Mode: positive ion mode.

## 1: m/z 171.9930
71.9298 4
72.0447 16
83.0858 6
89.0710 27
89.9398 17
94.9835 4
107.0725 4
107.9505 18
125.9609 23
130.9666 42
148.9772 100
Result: Reads as inorganic or metal-containing ion. Eluted at 2.8 min.

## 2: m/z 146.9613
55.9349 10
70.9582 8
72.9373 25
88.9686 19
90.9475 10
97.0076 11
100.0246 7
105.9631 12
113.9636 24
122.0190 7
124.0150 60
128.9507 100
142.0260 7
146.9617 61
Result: Reads as inorganic or metal-containing ion. Eluted at 0.3 min.

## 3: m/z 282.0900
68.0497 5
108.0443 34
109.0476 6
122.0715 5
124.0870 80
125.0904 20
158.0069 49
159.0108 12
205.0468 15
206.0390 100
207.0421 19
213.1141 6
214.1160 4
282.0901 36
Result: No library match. Formula: undetermined. Eluted at 2.4 min.

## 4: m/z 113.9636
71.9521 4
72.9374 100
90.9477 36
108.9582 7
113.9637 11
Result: Probably not a sample metabolite as such: iron adduct ion, FeC2H4NO+. Eluted at 2.4 min.

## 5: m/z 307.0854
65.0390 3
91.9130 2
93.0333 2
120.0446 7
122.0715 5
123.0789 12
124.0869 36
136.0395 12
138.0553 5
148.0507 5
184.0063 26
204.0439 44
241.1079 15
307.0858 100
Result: Likely Cc1cc(C)nc(NS(=O)(=O)c2ccc(NC=O)cc2)n1 (C13H14N4O3S, [M+H]+). Likely class: Benzene and substituted derivatives. Eluted at 2.4 min.
Peak assignments: m/z 307.0858 C13H15N4O3S+ precursor; m/z 241.1079 C13H13N4O+ (loss of H2O2S); m/z 204.0439 C6H10N3O3S+; m/z 184.0063 C7H6NO3S+; m/z 148.0507 C7H6N3O+; m/z 138.0553 C7H8NO2+; m/z 136.0395 C7H6NO2+; m/z 124.0869 C6H10N3+; m/z 123.0789 C6H9N3+•; m/z 122.0715 C6H8N3+; m/z 120.0446 C7H6NO+; m/z 65.0390 C5H5+
Candidates for C13H14N4O3S [M+H]+, with the chance of each: Cc1cc(C)nc(NS(=O)(=O)c2ccc(NC=O)cc2)n1 0.73; not listed 0.27

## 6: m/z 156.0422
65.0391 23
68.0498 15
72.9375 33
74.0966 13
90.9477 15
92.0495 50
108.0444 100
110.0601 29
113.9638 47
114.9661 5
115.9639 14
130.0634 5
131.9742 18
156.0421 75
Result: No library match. Formula: undetermined. Eluted at 2.6 min.

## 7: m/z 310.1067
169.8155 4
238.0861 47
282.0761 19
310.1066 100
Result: Ion C18H16NO4+, likely [M+H]+ of C18H15NO4; structure open. Eluted at 2.5 min.
Peak assignments: m/z 310.1066 C18H16NO4+ precursor; m/z 282.0761 C16H12NO4+ (loss of C2H4); m/z 238.0861 C15H12NO2+ (loss of C3H4O2)
Candidates for C18H15NO4 [M+H]+, with the chance of each: ethyl 4-(1,3-dioxo-4H-isoquinolin-2-yl)benzoate, CCOC(=O)c1ccc(N2C(=O)Cc3ccccc3C2=O)cc1 0.35; ethyl 2-(4-hydroxyphenyl)-4-oxoquinoline-1-carboxylate, CCOC(=O)n1c(-c2ccc(O)cc2)cc(=O)c2ccccc21 0.07; not listed 0.58

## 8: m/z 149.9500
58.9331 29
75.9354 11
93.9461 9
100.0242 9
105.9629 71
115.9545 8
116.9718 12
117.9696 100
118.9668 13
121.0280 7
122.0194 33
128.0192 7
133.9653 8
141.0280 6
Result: Reads as inorganic or metal-containing ion. Eluted at 0.3 min.

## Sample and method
Source: Mus musculus
Mass spectrometer: Q Exactive
Material: six standard mix (sulfamethazine, sulfamethizole, sulfachloropyridazine, amitriptyline, coumarin 314)
Method: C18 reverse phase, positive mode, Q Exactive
Run type: standard
Strain: C57BL/6N
Study: ONR Primary - Stool
Accession: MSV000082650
